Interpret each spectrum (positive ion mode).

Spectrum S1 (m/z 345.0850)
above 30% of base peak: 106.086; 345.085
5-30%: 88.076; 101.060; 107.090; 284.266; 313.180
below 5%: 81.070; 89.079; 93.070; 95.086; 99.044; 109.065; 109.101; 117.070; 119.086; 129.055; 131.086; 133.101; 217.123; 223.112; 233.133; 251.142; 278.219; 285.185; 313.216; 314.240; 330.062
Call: Fragments with one fitting formula: 106.086 C4H12NO2+, 101.060 C5H9O2+, 88.076 C4H10NO+. Eluted at 10.7 min.

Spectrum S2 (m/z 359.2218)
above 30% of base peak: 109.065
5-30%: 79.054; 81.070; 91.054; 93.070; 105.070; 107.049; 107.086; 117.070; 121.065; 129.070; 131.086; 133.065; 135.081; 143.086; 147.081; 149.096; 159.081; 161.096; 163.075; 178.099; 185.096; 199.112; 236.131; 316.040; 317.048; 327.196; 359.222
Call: C22H31O4+; most likely C22H30O4 as [M+H]+. No structure assigned. Confidence 0.87. Eluted at 10.7 min.

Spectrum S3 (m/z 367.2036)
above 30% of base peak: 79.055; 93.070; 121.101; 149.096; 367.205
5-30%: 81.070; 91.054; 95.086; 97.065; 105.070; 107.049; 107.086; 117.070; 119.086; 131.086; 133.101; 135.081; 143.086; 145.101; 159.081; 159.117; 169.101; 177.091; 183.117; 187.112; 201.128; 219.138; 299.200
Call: Formula candidates: C20H32O4P+, score 0.34. Fragments with one fitting formula: 121.101 C9H13+, 93.070 C7H9+, 79.055 C6H7+. Eluted at 10.8 min.

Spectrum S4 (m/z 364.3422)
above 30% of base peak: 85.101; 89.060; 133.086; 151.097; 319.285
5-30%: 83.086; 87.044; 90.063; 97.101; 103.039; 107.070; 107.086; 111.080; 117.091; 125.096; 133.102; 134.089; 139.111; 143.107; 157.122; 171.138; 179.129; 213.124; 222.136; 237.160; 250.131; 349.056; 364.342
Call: C20H46NO4+; most likely C20H42O4 as [M+NH4]+. No structure assigned. Confidence 0.74. Eluted at 10.8 min.
Chance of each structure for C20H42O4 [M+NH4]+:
- 2-[2-(2-tetradecoxyethoxy)ethoxy]ethanol, CCCCCCCCCCCCCCOCCOCCOCCO 0.06
- 1-[2-[2-(2-ethoxyethoxy)ethoxy]ethoxy]dodecane, CCCCCCCCCCCCOCCOCCOCCOCC 0.04
- none of these 0.90

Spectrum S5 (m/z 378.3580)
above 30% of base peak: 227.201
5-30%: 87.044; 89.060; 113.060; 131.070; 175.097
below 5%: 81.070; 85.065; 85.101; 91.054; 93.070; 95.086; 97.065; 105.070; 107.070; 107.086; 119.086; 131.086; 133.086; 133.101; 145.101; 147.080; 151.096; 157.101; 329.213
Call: Ion formula probably C21H48NO4+. This scan alone may not settle the call. Some main peaks are unassigned, so the spectrum may be mixed. Eluted at 10.8 min.

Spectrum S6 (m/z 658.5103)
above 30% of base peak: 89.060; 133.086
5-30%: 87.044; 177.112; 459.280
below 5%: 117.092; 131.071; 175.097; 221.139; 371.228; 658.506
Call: C33H72NO11+; most likely C33H68O11 as [M+NH4]+. No structure assigned. Class: Organooxygen compounds. Confidence 0.78. Eluted at 10.8 min.
Chance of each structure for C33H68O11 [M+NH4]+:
- C13-Alcohol-10-ethoxylate, CCCCCCCCCCCCCOCCOCCOCCOCCOCCOCCOCCOCCOCCOCCO 0.23
- CCCCCCCCCCCC(C)OCCOCCOCCOCCOCCOCCOCCOCCOCCOCCO 0.20
- CC(C)CCCCCCCCCCOCCOCCOCCOCCOCCOCCOCCOCCOCCOCCO 0.05
- none of these 0.52

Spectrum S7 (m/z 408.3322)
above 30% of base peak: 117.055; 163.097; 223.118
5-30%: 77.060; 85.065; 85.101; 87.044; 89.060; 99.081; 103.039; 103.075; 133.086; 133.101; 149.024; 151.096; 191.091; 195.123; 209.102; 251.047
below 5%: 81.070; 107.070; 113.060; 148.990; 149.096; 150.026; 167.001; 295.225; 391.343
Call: Tentatively methyl 2-[2-[2-(2-dodecoxyethoxy)ethoxy]ethoxy]acetate, CCCCCCCCCCCCOCCOCCOCCOCC(=O)OC or a related isomer (C21H42O6, [M+NH4]+). Confidence 0.51. Eluted at 10.9 min.
Chance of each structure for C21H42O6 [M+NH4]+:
- methyl 2-[2-[2-(2-dodecoxyethoxy)ethoxy]ethoxy]acetate, CCCCCCCCCCCCOCCOCCOCCOCC(=O)OC 0.35
- none of these 0.65

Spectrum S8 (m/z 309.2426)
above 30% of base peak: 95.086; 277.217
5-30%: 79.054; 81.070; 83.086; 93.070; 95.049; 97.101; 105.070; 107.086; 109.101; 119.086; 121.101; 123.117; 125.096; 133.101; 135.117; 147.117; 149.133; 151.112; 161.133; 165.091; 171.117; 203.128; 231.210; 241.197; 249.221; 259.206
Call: Tentatively the lipid FA 18:3;O methyl ester (C19H32O3, [M+H]+). Confidence 0.54. Eluted at 10.9 min.

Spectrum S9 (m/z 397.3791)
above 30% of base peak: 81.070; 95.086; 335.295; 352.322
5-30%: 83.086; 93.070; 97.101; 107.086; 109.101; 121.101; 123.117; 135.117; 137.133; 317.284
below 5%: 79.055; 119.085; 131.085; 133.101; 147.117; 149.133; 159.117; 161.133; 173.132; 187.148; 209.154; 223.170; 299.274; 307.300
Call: Formula candidates: C24H49N2O2+, score 0.32. Mass differences fit C2H7N to 352.322. Fragments with one fitting formula: 109.101 C8H13+, 95.086 C7H11+, 81.070 C6H9+. Eluted at 10.9 min.

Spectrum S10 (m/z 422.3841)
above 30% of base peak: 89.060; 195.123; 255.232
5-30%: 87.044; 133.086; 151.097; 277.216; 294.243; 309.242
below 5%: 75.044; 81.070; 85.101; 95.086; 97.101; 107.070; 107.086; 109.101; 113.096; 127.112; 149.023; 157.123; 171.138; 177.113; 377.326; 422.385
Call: Ion formula probably C23H52NO5+. Confidence 0.86. Eluted at 10.9 min.

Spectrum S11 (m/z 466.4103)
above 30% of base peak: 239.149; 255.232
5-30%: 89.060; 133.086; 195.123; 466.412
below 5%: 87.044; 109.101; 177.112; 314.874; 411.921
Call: C25H56NO6+; most likely C25H52O6 as [M+NH4]+. No structure assigned. Confidence 0.76. Eluted at 10.9 min.
Chance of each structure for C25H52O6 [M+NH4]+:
- CCCCCCCCCCCCCCCOCCOCCOCCOCCOCCO 0.46
- none of these 0.54

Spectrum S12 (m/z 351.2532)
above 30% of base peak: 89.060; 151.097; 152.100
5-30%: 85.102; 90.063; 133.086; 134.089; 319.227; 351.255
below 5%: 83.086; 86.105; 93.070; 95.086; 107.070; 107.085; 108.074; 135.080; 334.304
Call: C21H35O4+; most likely C21H34O4 as [M+H]+. No structure assigned. This scan alone may not settle the call. Confidence 0.88. Eluted at 11.0 min.

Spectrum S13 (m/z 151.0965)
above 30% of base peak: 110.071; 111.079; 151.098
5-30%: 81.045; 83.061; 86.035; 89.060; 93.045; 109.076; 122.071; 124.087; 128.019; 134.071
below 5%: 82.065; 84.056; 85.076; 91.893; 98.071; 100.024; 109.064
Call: Ion formula C6H15O4+; adduct and structure open. This scan alone may not settle the call. Some main peaks are unassigned, so the spectrum may be mixed. Eluted at 11.0 min.

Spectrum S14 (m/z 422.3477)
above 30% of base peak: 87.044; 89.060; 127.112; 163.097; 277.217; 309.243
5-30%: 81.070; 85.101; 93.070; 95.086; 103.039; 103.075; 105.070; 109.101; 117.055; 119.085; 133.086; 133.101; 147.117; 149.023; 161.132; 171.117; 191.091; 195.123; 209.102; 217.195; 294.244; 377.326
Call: C22H48NO6+; most likely C22H44O6 as [M+NH4]+. No structure assigned. This scan alone may not settle the call. Confidence 0.77. Eluted at 11.0 min.
Chance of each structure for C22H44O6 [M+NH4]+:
- 2-[2-[2-(2-dodecoxyethoxy)ethoxy]ethoxy]ethyl acetate, CCCCCCCCCCCCOCCOCCOCCOCCOC(C)=O 0.19
- methyl 3-[2-[2-(2-dodecoxyethoxy)ethoxy]ethoxy]propanoate, CCCCCCCCCCCCOCCOCCOCCOCCC(=O)OC 0.11
- none of these 0.70

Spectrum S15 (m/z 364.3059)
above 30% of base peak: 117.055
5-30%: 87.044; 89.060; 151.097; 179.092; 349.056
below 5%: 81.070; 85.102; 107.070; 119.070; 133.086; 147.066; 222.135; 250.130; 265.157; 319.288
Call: Tentatively methyl 2-[2-(2-dodecoxyethoxy)ethoxy]acetate, CCCCCCCCCCCCOCCOCCOCC(=O)OC or a related isomer (C19H38O5, [M+NH4]+). Confidence 0.55. Eluted at 11.0 min.
Chance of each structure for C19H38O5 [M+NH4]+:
- methyl 2-[2-(2-dodecoxyethoxy)ethoxy]acetate, CCCCCCCCCCCCOCCOCCOCC(=O)OC 0.55
- none of these 0.45

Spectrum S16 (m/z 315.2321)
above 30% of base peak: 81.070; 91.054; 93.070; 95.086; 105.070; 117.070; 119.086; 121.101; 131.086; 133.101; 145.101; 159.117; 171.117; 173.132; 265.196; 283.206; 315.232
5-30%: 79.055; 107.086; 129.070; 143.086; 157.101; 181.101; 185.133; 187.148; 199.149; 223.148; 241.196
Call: Tentatively the lipid FA 20:5;O methyl ester (C21H32O3, [M+H-H2O]+). Confidence 0.84. Eluted at 11.1 min.

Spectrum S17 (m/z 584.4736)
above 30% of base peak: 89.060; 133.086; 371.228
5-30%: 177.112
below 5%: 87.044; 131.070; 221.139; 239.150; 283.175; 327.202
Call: Tentatively CCCCCCCCCCCCCCOCCOCCOCCOCCOCCOCCOCCOCCO or a related isomer (C30H62O9, [M+NH4]+). Class: Organooxygen compounds. Confidence 0.60. Eluted at 11.1 min.
Chance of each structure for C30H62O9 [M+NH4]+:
- CCCCCCCCCCCCCCOCCOCCOCCOCCOCCOCCOCCOCCO 0.60
- none of these 0.40

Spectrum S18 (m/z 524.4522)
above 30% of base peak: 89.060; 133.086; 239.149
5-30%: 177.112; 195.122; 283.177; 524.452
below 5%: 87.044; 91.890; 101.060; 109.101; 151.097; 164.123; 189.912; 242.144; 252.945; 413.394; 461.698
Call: C28H62NO7+; most likely C28H58O7 as [M+NH4]+. No structure assigned. Confidence 0.77. Eluted at 11.1 min.
Chance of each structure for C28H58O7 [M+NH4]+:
- CCCCCCCCCCCCCCCCOCCOCCOCCOCCOCCOCCO 0.24
- CCCCCCCCCCCCCCCCC(O)COCCOCCOCCOCCOCCO (in silico) 0.03
- none of these 0.73

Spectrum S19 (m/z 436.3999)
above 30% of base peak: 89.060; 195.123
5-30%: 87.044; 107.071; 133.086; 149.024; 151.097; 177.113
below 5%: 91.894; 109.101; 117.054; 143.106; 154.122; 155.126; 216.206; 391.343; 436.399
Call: Tentatively 2-[2-[2-(2-hexadecoxyethoxy)ethoxy]ethoxy]ethanol, CCCCCCCCCCCCCCCCOCCOCCOCCOCCO or a related isomer (C24H50O5, [M+NH4]+). Class: Organooxygen compounds. Confidence 0.51. Eluted at 11.1 min.
Chance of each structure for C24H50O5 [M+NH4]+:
- 2-[2-[2-(2-hexadecoxyethoxy)ethoxy]ethoxy]ethanol, CCCCCCCCCCCCCCCCOCCOCCOCCOCCO 0.51
- none of these 0.49

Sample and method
Source given for the study: Ocean Environmental Samples
Mass spectrometer: Q Exactive
Sample metadata: method: Q Exactive
Title: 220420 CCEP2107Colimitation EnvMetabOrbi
